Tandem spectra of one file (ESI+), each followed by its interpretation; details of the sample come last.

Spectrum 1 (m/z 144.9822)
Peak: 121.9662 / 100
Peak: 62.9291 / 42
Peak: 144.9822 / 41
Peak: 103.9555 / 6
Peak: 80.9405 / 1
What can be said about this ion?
Reads as inorganic or metal-containing ion. Confidence 0.80.

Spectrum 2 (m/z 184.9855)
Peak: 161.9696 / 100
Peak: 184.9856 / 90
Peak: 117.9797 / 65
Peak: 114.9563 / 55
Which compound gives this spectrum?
Reads as inorganic or metal-containing ion. This scan alone may not settle the call. Confidence 0.78.

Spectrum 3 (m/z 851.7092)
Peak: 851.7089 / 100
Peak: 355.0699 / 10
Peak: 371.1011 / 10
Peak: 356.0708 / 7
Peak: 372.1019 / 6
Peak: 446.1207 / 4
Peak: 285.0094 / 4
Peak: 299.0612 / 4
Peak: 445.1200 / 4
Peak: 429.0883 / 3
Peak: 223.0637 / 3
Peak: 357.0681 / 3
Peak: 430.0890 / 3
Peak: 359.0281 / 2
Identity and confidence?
Composition C53H96NaO6+; not identified further. Another ion of the same compound would help confirm this.

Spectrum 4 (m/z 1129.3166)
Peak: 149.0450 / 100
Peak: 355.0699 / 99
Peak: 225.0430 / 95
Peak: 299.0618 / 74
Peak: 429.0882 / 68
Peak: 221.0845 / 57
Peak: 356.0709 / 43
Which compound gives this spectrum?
Reads as siloxane background ion. Confidence 0.95.

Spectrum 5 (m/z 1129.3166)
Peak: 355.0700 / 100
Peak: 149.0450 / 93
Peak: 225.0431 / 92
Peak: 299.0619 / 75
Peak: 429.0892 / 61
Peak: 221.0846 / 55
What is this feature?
Reads as siloxane background ion. Confidence 0.95.

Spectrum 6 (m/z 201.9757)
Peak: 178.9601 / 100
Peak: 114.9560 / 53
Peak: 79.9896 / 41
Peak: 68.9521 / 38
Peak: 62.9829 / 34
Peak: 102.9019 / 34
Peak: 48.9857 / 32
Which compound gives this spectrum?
Reads as inorganic or metal-containing ion. Confidence 0.65.

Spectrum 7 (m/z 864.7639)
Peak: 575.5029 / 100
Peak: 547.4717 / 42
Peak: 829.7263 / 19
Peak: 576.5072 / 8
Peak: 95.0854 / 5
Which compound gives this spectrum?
C53H102NO7+; most likely C53H98O7 as [M+NH4]+. No structure assigned. Class: Glycerolipids. Confidence 1.00.
Peak assignments: 829.7263: C53H97O6+ | 575.5029: C37H67O4+ | 547.4717: C35H63O4+ | 95.0854: C7H11+

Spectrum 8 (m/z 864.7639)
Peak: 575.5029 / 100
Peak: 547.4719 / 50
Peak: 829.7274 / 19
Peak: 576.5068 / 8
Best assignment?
C53H102NO7+; most likely C53H98O7 as [M+NH4]+. No structure assigned. Class: Glycerolipids. Confidence 1.00.
Peak assignments: 829.7274: C53H97O6+ | 575.5029: C37H67O4+ | 547.4719: C35H63O4+

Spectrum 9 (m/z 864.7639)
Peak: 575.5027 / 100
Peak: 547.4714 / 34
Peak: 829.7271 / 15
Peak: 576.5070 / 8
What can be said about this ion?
C53H102NO7+; most likely C53H98O7 as [M+NH4]+. No structure assigned. Class: Glycerolipids. Confidence 1.00.
Peak assignments: 829.7271: C53H97O6+ | 575.5027: C37H67O4+ | 547.4714: C35H63O4+

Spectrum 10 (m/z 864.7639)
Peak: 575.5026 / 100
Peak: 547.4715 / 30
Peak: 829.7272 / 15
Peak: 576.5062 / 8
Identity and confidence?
C53H102NO7+; most likely C53H98O7 as [M+NH4]+. No structure assigned. Class: Glycerolipids. Confidence 1.00.
Peak assignments: 829.7272: C53H97O6+ | 575.5026: C37H67O4+ | 547.4715: C35H63O4+

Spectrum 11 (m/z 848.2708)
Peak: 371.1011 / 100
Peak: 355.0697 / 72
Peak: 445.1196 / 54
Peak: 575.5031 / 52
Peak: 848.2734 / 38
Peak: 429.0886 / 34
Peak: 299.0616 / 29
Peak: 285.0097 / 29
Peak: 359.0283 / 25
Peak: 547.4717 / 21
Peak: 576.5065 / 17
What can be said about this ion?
Reads as siloxane background ion. Confidence 0.95.

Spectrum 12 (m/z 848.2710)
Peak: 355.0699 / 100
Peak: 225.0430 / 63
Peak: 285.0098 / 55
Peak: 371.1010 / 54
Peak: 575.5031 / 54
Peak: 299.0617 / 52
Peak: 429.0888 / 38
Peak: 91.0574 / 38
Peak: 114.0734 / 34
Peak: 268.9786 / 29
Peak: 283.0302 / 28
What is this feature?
Reads as siloxane background ion. Confidence 0.95.

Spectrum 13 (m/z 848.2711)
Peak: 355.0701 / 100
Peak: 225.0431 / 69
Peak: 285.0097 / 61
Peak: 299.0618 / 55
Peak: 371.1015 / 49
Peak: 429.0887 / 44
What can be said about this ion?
Reads as siloxane background ion. Confidence 0.95.

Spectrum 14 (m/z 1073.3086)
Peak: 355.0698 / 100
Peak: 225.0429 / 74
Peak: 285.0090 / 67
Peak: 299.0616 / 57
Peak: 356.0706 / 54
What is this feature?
Reads as siloxane background ion. Confidence 0.95.

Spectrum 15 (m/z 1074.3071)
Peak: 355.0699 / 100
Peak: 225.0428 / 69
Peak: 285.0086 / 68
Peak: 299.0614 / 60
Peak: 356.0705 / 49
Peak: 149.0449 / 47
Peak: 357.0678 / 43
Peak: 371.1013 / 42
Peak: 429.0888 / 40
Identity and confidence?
Reads as siloxane background ion. Confidence 0.95.

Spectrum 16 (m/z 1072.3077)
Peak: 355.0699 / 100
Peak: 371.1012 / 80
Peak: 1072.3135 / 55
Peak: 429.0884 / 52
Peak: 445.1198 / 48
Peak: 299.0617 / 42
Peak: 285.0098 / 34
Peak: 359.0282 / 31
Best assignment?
Reads as siloxane background ion. Confidence 0.95.

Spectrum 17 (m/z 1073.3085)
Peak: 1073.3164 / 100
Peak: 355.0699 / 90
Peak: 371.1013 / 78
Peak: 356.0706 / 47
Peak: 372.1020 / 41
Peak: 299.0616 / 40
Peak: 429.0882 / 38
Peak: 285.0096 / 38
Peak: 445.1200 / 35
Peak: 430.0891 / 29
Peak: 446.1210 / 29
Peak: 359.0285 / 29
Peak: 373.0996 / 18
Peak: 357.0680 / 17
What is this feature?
Reads as siloxane background ion. Confidence 0.95.

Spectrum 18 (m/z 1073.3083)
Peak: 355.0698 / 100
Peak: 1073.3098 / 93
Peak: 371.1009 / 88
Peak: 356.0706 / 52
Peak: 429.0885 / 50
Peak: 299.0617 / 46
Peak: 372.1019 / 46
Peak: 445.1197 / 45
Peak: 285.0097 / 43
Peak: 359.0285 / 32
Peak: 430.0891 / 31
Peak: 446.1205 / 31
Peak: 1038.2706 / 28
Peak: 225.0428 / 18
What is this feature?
Reads as siloxane background ion. Confidence 0.95.

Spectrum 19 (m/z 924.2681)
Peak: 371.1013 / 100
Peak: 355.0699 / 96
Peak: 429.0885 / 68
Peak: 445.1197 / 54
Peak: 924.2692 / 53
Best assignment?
Reads as siloxane background ion. Confidence 0.95.

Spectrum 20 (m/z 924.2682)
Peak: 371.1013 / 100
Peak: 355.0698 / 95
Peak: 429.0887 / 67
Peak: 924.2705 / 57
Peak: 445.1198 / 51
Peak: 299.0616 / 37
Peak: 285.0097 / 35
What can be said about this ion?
Reads as siloxane background ion. Confidence 0.95.

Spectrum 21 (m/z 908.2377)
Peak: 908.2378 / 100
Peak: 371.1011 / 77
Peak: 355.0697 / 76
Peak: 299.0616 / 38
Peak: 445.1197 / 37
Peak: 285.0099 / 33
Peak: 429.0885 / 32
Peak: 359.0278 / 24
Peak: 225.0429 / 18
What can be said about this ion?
Reads as siloxane background ion. Confidence 0.95.

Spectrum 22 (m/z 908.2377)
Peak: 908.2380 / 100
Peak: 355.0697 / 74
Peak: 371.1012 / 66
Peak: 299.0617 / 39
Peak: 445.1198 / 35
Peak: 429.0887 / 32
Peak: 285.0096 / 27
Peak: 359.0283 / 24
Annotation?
Reads as siloxane background ion. Confidence 0.95.

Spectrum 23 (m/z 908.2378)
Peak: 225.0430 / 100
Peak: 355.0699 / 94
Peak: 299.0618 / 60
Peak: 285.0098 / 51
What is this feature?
Reads as siloxane background ion. Confidence 0.95.

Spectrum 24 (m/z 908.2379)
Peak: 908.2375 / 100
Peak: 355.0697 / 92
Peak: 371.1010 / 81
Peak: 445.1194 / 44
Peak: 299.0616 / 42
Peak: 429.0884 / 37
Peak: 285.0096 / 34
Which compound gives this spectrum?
Reads as siloxane background ion. Confidence 0.95.

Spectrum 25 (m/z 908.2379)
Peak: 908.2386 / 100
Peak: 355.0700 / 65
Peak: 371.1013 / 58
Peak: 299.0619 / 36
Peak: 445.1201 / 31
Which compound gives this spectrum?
Reads as siloxane background ion. Confidence 0.95.

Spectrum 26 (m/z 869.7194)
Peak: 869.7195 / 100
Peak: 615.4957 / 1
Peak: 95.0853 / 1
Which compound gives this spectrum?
Tentative composition C53H98NaO7+. Another ion of the same compound would help confirm this. Confidence 0.66.
Peak assignments: 869.7195: C53H98NaO7+ precursor | 615.4957: C37H68NaO5+ | 95.0853: C7H11+

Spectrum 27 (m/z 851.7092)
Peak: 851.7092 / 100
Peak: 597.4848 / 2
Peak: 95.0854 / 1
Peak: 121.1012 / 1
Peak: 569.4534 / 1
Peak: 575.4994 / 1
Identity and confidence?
Tentative composition C53H96NaO6+.
Peak assignments: 851.7092: C53H96NaO6+ precursor | 597.4848: C37H66NaO4+ | 569.4534: C35H62NaO4+ | 121.1012: C9H13+ | 95.0854: C7H11+

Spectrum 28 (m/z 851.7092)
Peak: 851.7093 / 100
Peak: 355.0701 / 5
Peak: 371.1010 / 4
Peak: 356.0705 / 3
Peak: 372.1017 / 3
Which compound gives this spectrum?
Composition C53H96NaO6+; not identified further. Another ion of the same compound would help confirm this.

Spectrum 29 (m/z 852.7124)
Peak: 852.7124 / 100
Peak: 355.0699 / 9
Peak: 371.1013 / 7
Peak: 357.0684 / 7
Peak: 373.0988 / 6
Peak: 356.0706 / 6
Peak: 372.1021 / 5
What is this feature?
Tentative composition C53H96NaO6+. The selected precursor is its M+1 isotope peak.
